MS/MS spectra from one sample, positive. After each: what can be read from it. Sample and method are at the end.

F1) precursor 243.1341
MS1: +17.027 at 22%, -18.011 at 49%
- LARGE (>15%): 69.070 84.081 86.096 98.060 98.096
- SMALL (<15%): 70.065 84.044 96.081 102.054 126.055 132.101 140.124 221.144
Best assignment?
Composition C11H19N2O4+; not identified further. This scan alone may not settle the call. tR 9.2 min. Collision energy 50.
Annotated peaks: 69.070 = C5H9+ (C6H10N2O4 lost) | 70.065 = C4H8N+ (C7H11NO4 lost) | 84.044 = C4H6NO+ (C7H13NO3 lost) | 84.081 = C5H10N+ (C6H9NO4 lost) | 86.096 = C5H12N+ (C6H7NO4 lost) | 98.060 = C5H8NO+ (C6H11NO3 lost) | 98.096 = C6H12N+ (C5H7NO4 lost)

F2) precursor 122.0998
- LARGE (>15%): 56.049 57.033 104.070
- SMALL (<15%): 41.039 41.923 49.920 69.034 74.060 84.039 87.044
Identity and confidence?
Formula: undetermined. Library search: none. The spectrum may be mixed. tR 9.2 min. Collision energy 50.

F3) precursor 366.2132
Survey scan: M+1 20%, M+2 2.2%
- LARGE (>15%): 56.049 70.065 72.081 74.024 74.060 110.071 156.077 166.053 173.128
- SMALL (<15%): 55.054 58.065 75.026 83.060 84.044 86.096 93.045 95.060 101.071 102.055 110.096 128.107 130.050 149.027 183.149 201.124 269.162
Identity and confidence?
[M+H]+ of C17H27N5O4; a weak lead is CCC(C)C(NC(=O)C1CCCN1)C(=O)NC(Cc1cnc[nH]1)C(=O)O or something close to it. tR 9.2 min. Collision energy 50.
Annotated peaks: 56.049 = C3H6N+ | 70.065 = C4H8N+ | 72.081 = C4H10N+ | 74.024 = C2H4NO2+ | 74.060 = C3H8NO+ | 84.044 = C4H6NO+ | 86.096 = C5H12N+ | 95.060 = C5H7N2+ | 101.071 = C4H9N2O+ | 102.055 = C4H8NO2+ | 110.071 = C5H8N3+ | 128.107 = C7H14NO+ | 156.077 = C6H10N3O2+ | 166.053 = C11H6N2+• | 173.128 = C8H17N2O2+ (C9H11N3O2 lost) | 183.149 = C10H19N2O+ (C7H9N3O3 lost)
Ranked candidates for C17H27N5O4 [M+H]+: CCC(C)C(NC(=O)C1CCCN1)C(=O)NC(Cc1cnc[nH]1)C(=O)O 0.18 | CC(C)CC(NC(=O)C1CCCN1)C(=O)NC(Cc1cnc[nH]1)C(=O)O 0.08 | something else 0.74

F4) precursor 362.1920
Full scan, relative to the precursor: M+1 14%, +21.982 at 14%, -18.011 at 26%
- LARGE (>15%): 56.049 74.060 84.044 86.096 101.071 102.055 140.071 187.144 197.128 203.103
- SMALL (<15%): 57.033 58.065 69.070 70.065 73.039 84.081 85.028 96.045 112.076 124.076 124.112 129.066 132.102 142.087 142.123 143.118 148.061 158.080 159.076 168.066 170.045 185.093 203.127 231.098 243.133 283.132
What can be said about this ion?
[M+H]+ of C15H27N3O7; a weak lead is Thr-Glu-Ile, CCC(C)C(NC(=O)C(CCC(=O)O)NC(=O)C(N)C(C)O)C(=O)O or something close to it. tR 9.2 min. Collision energy 50.
Annotated peaks: 56.049 = C3H6N+ | 57.033 = C3H5O+ | 58.065 = C3H8N+ | 69.070 = C5H9+ | 70.065 = C4H8N+ | 74.060 = C3H8NO+ | 84.044 = C4H6NO+ | 84.081 = C5H10N+ | 85.028 = C4H5O2+ | 86.096 = C5H12N+ | 101.071 = C4H9N2O+ | 102.055 = C4H8NO2+ | 112.076 = C6H10NO+ | 124.076 = C7H10NO+ | 124.112 = C8H14N+ | 129.066 = C5H9N2O2+ | 132.102 = C6H14NO2+ | 140.071 = C7H10NO2+ | 142.123 = C8H16NO+ | 148.061 = C5H10NO4+ | 158.080 = C7H12NO3+ | 168.066 = C8H10NO3+ (C7H18N2O4 lost) | 185.093 = C8H13N2O3+ (C7H15NO4 lost) | 187.144 = C9H19N2O2+ (C6H9NO5 lost) | 197.128 = C10H17N2O2+ (C5H11NO5 lost) | 203.103 = C8H15N2O4+ (C7H13NO3 lost) | 231.098 = C9H15N2O5+ (C6H13NO2 lost) | 243.133 = C11H19N2O4+ (C4H9NO3 lost)
Ranked candidates for C15H27N3O7 [M+H]+: Thr-Glu-Ile, CCC(C)C(NC(=O)C(CCC(=O)O)NC(=O)C(N)C(C)O)C(=O)O 0.17 | Thr-Ile-Glu, CCC(C)C(NC(=O)C(N)C(C)O)C(=O)NC(CCC(=O)O)C(=O)O 0.03 | something else 0.80

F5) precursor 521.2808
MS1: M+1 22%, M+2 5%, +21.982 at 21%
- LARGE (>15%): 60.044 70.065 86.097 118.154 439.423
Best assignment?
Best ion formula, uncertain: C22H41N4O10+. Another ion of the same compound would help confirm this. tR 9.2 min. Collision energy 50.
Annotated peaks: 60.044 = C2H6NO+ | 70.065 = C4H8N+ | 86.097 = C5H12N+

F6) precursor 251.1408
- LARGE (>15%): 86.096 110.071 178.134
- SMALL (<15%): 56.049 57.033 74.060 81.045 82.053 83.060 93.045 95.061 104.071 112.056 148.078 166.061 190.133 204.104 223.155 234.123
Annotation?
Low-mass fragments fit 104.071 C4H10NO2+, 95.061 C5H7N2+, 86.096 C5H12N+, 83.060 C4H7N2+, 56.049 C3H6N+. Formula: undetermined. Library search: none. The spectrum may be mixed. tR 9.2 min. Collision energy 50.

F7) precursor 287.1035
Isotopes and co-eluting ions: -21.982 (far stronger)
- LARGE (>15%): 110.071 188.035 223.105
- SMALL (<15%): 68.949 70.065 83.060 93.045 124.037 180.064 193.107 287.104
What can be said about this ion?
Composition C10H20N2NaO4S+; not identified further. This scan alone may not settle the call. tR 9.2 min. Collision energy 50.

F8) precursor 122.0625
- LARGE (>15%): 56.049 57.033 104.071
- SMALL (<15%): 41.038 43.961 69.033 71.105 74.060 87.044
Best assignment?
Best ion formula, uncertain: C4H10NO3+. The selected precursor is its M+2 isotope peak. The spectrum may be mixed. tR 9.2 min. Collision energy 50.

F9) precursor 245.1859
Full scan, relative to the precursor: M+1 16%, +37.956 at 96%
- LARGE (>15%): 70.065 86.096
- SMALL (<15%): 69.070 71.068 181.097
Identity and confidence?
[M+H]+ of C12H24N2O3; a weak lead is H-Leu-Ile-OH, CCC(C)C(NC(=O)C(N)CC(C)C)C(=O)O or something close to it. Likely class: Carboxylic acids and derivatives. tR 9.2 min. Collision energy 50.
Annotated peaks: 69.070 = C5H9+ (C7H16N2O3 lost) | 70.065 = C4H8N+ (C8H17NO3 lost) | 86.096 = C5H12N+ (C7H13NO3 lost)

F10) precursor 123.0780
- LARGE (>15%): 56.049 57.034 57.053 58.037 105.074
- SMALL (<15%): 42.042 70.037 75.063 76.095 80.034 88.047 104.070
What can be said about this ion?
Low-mass fragments fit 57.034 C3H5O+, 56.049 C3H6N+. Formula: undetermined. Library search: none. The spectrum may be mixed. tR 9.2 min. Collision energy 50.

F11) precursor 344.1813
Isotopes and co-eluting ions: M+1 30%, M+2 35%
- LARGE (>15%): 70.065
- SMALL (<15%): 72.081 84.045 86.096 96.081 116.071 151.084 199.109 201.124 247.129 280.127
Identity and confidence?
[M+H]+ of C15H25N3O6; a weak lead is Pro-Glu-Val, CC(C)C(NC(=O)C(CCC(=O)O)NC(=O)C1CCCN1)C(=O)O or something close to it. tR 9.2 min. Collision energy 50.
Annotated peaks: 70.065 = C4H8N+ | 72.081 = C4H10N+ | 86.096 = C5H12N+
Ranked candidates for C15H25N3O6 [M+H]+: Pro-Glu-Val, CC(C)C(NC(=O)C(CCC(=O)O)NC(=O)C1CCCN1)C(=O)O 0.43 | something else 0.57

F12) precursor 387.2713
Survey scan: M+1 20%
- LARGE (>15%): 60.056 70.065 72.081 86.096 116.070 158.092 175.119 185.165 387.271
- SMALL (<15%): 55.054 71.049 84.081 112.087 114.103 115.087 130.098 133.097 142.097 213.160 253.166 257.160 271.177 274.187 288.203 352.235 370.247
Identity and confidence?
[M+H]+ of C17H34N6O4; a weak lead is VIR, CCC(C)C(NC(=O)C(N)C(C)C)C(=O)NC(CCCN=C(N)N)C(=O)O or something close to it. tR 9.2 min. Collision energy 50.
Annotated peaks: 55.054 = C4H7+ | 70.065 = C4H8N+ | 72.081 = C4H10N+ | 86.096 = C5H12N+ | 112.087 = C5H10N3+ | 115.087 = C5H11N2O+ | 116.070 = C5H10NO2+ | 130.098 = C5H12N3O+ | 142.097 = C6H12N3O+ | 158.092 = C6H12N3O2+ | 175.119 = C6H15N4O2+ | 185.165 = C10H21N2O+ | 213.160 = C11H21N2O2+ (C6H14N4O2 lost) | 257.160 = C11H21N4O3+ (C6H14N2O lost) | 288.203 = C12H26N5O3+ (C5H9NO lost) | 352.235 = C17H30N5O3+ (H2O + NH3 lost) | 387.271 = precursor
Ranked candidates for C17H34N6O4 [M+H]+: VIR, CCC(C)C(NC(=O)C(N)C(C)C)C(=O)NC(CCCN=C(N)N)C(=O)O 0.18 | valylleucylarginine, CC(C)CC(NC(=O)C(N)C(C)C)C(=O)NC(CCCN=C(N)N)C(=O)O 0.10 | something else 0.72

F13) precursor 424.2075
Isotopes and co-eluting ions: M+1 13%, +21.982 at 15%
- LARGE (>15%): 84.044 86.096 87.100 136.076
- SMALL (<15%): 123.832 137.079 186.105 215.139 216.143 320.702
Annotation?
Best ion formula, uncertain: C20H30N3O7+. tR 9.2 min. Collision energy 50.
Annotated peaks: 84.044 = C4H6NO+ | 86.096 = C5H12N+ | 136.076 = C8H10NO+ | 215.139 = C10H19N2O3+
Ranked candidates for C20H29N3O7 [M+H]+: Leu-Tyr-Glu, CC(C)CC(N)C(=O)NC(Cc1ccc(O)cc1)C(=O)NC(CCC(=O)O)C(=O)O 0.07 | Leu-Glu-Tyr, CC(C)CC(N)C(=O)NC(CCC(=O)O)C(=O)NC(Cc1ccc(O)cc1)C(=O)O 0.04 | Ile-Glu-Tyr, CCC(C)C(N)C(=O)NC(CCC(=O)O)C(=O)NC(Cc1ccc(O)cc1)C(=O)O 0.03 | Ile-Tyr-Glu, CCC(C)C(N)C(=O)NC(Cc1ccc(O)cc1)C(=O)NC(CCC(=O)O)C(=O)O 0.03 | something else 0.83

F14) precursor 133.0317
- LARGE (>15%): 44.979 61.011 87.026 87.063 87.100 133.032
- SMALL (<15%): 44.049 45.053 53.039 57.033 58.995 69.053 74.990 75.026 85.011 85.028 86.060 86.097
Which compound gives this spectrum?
Precursor loses CH2O2 to 87.026. Low-mass fragments fit 85.028 C4H5O2+, 57.033 C3H5O+, 53.039 C4H5+. Formula: undetermined. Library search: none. The spectrum may be mixed. tR 9.2 min. Collision energy 50.

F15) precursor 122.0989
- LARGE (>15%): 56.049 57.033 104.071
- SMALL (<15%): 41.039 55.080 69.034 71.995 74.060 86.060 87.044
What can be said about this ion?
Formula: undetermined. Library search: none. The spectrum may be mixed. tR 9.2 min. Collision energy 50.

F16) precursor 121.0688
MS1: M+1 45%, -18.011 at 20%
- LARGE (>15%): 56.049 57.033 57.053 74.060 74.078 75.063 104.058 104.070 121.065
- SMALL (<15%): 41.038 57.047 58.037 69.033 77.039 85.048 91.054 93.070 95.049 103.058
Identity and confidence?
Composition C4H10NO3+; not identified further. The selected precursor is its M+1 isotope peak. tR 9.2 min. Collision energy 50.

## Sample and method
Organism: Escherichia coli
Instrument: Thermo Orbitrap Exploris 240
Strain: clinical isolate
Dose: 4x MIC
Material: culture supernatant
Time: 2 h
Title: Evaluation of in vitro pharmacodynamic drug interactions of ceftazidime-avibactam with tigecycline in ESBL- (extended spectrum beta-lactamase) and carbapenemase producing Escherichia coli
